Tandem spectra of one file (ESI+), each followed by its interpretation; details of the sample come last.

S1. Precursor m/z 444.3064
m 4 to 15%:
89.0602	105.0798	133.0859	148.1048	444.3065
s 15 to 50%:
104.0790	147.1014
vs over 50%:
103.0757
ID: Likely formula C20H40O9 ([M+NH4]+, ion C20H44NO9+). What was isolated is the M+2 isotope of that ion. (p = 0.73). Retention 3.8 min.

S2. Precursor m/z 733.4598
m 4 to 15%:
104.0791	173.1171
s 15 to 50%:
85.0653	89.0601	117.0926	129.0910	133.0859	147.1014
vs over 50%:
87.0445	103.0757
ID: Ion formula probably C34H69O16+. (p = 0.50). Retention 3.8 min.
Annotated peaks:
173.1171 C9H17O3+
147.1014 C7H15O3+
129.0910 C7H13O2+
117.0926 C6H13O2+
103.0757 C5H11O2+
89.0601 C4H9O2+
87.0445 C4H7O2+
85.0653 C5H9O+
Ranked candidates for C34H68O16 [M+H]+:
C=CCOCCOCCOCCOCCOCCOCCOCCOCCOCCOCCOCCOCCOCCOCCOCCOC 0.31
COCCOCCOCCOCCOCCOCCOCCOCCOCCOCCOCCOCCOCCOCCOC1CCCCO1 (in silico) 0.03
other 0.66

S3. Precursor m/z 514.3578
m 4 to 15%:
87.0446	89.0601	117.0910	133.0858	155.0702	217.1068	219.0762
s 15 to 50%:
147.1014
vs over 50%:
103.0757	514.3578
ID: Ion formula probably C24H52NO10+. Another ion of the same compound would help confirm this. (p = 0.58). Retention 3.8 min.
Annotated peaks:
514.3578 C24H52NO10+ (precursor)
217.1068 C10H17O5+
147.1014 C7H15O3+
117.0910 C6H13O2+
103.0757 C5H11O2+
89.0601 C4H9O2+
87.0446 C4H7O2+

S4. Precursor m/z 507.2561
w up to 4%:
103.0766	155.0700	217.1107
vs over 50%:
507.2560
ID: Tentatively C=CCOCCOCCOCCOCCOCCOCCOCCOCCOCCOC (C22H44O10, [M+K]+). Likely class: Organooxygen compounds. Another ion of the same compound would help confirm this. (p = 0.51). Retention 3.8 min.
Annotated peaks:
507.2560 C22H44KO10+ (precursor)
103.0766 C5H11O2+

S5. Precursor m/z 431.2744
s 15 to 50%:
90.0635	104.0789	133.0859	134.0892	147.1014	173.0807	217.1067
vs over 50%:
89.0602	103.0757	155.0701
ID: Tentatively nonaethylene glycol monomethyl ether, COCCOCCOCCOCCOCCOCCOCCOCCOCCO (C19H40O10, [M+H]+). What was isolated is the M+2 isotope of that ion. (p = 0.55). Retention 3.8 min.

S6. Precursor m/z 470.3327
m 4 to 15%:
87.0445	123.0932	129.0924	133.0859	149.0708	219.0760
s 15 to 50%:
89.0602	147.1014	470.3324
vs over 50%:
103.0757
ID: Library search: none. No formula scored well. Small ions: 123.0932 C7H11N2+, 89.0602 C4H9O2+, 87.0445 C4H7O2+. Possible markers: 89.0602 (polyethylene glycol unit). Retention 3.8 min.

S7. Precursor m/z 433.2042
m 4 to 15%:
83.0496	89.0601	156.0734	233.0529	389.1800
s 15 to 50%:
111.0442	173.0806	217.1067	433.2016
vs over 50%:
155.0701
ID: Tentatively 1,4,7,14,17,20-hexaoxacyclohexacosane-8,13,21,26-tetrone, O=C1CCCCC(=O)OCCOCCOC(=O)CCCCC(=O)OCCOCCO1 (C20H32O10, [M+H]+). Likely class: Carboxylic acids and derivatives. (p = 0.66). Retention 3.8 min.
Annotated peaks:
389.1800 C18H29O9+ (loss of C2H4O)
233.0529 C5H13O10+
217.1067 C10H17O5+
173.0806 C8H13O4+
111.0442 C6H7O2+
89.0601 C4H9O2+
83.0496 C5H7O+
Ranked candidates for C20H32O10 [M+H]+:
1,4,7,14,17,20-hexaoxacyclohexacosane-8,13,21,26-tetrone, O=C1CCCCC(=O)OCCOCCOC(=O)CCCCC(=O)OCCOCCO1 0.66
other 0.34

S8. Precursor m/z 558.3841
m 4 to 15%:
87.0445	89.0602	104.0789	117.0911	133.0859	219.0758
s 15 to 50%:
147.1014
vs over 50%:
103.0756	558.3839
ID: Likely formula C26H52O11 ([M+NH4]+, ion C26H56NO11+). (p = 0.86). Retention 3.9 min.
Annotated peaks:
558.3839 C26H56NO11+ (precursor)
147.1014 C7H15O3+
117.0911 C6H13O2+
103.0756 C5H11O2+
89.0602 C4H9O2+
87.0445 C4H7O2+
Ranked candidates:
COCCOCCOCCOCCOCCOCCOCCOCCOCCCCC(=O)OC(C)(C)C as [M+NH4]+ (in silico) 0.08
CCCNCCOCCOCCOCCOCCOCCOCCOCCOCCOCCOCCOC as [M+H]+ 0.07
COCCOCCOCCOCCOCCOCCOCCOCCOC(C)C(=O)OC(C)CC(C)C as [M+NH4]+ 0.03
other 0.82

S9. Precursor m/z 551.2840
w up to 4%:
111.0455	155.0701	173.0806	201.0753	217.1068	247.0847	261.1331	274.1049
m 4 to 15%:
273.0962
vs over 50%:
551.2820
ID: Likely formula C24H48O11 ([M+K]+, ion C24H48KO11+). Another ion of the same compound would help confirm this. (p = 0.82). Retention 3.9 min.
Annotated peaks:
551.2820 C24H48KO11+ (precursor)
273.0962 C12H17O7+
261.1331 C12H21O6+
247.0847 C10H15O7+
217.1068 C10H17O5+
201.0753 C9H13O5+
173.0806 C8H13O4+
111.0455 C6H7O2+

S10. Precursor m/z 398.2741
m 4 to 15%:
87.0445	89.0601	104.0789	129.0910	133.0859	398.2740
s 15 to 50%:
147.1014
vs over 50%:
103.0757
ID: Tentatively C=CCOCCOCCOCCOCCOCCOCCOCCOC (C18H36O8, [M+NH4]+). Likely class: Organooxygen compounds. (p = 0.68). Retention 3.9 min.
Annotated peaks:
398.2740 C18H40NO8+ (precursor)
147.1014 C7H15O3+
129.0910 C7H13O2+
103.0757 C5H11O2+
89.0601 C4H9O2+
87.0445 C4H7O2+
Ranked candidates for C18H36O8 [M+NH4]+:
C=CCOCCOCCOCCOCCOCCOCCOCCOC 0.68
other 0.32

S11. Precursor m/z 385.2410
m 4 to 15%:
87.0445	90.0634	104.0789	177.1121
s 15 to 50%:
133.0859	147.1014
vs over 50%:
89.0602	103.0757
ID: Tentatively COCCOCCOCCOCCOCCOCCOCCOCCO (C17H36O9, [M+H]+). Likely class: Organooxygen compounds. (p = 0.53). Retention 3.9 min.
Annotated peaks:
177.1121 C8H17O4+
147.1014 C7H15O3+
103.0757 C5H11O2+
89.0602 C4H9O2+
87.0445 C4H7O2+
Ranked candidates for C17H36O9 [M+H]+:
COCCOCCOCCOCCOCCOCCOCCOCCO 0.53
other 0.47

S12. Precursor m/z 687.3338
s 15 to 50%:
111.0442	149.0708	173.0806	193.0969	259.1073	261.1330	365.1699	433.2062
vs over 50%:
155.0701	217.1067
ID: Ion formula probably C32H51N2O14+. (p = 0.85). Retention 3.9 min.
Annotated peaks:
261.1330 C12H21O6+
259.1073 C14H15N2O3+
217.1067 C10H17O5+
193.0969 C10H13N2O2+
173.0806 C8H13O4+
149.0708 C8H9N2O+
111.0442 C6H7O2+

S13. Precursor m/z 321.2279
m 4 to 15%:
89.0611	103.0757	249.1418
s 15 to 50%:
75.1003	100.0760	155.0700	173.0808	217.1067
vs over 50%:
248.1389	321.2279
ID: [M+H]+ of C17H28N4O2; a weak lead is CCN(CC)C(=O)Nc1ccc(C)c(NC(=O)N(CC)CC)c1 or something close to it. (p = 0.51). Retention 3.9 min.
Annotated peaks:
321.2279 C17H29N4O2+ (precursor)
248.1389 C13H18N3O2+ (loss of C4H11N)
173.0808 C9H9N4+ (loss of C8H20O2)
103.0757 C5H11O2+
100.0760 C5H10NO+
Ranked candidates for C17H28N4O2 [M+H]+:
CCN(CC)C(=O)Nc1ccc(C)c(NC(=O)N(CC)CC)c1 0.31
CCN(CC)C(=O)Nc1cccc(NC(=O)N(CC)CC)c1C 0.04
other 0.65

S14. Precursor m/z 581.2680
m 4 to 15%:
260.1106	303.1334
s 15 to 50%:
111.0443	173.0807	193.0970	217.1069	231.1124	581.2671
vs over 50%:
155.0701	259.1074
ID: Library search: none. Candidate ion formulas, none certain: C28H41N2O11+, score 0.16; C35H37N2O6+, score 0.09. Retention 3.9 min.

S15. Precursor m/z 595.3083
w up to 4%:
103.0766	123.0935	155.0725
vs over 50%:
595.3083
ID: Likely formula C26H52O12 ([M+K]+, ion C26H52KO12+). Likely class: Organooxygen compounds. Another ion of the same compound would help confirm this. (p = 0.90). Retention 3.9 min.
Annotated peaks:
595.3083 C26H52KO12+ (precursor)
103.0766 C5H11O2+

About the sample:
Organism: Homo sapiens
MS platform: Q Exactive
Preparation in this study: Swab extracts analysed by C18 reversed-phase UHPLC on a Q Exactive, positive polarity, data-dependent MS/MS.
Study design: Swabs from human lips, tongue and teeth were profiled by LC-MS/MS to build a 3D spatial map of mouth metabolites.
Method: C18 RP-UHPLC, Q Exactive, positive mode
Material: mouth swab
Title: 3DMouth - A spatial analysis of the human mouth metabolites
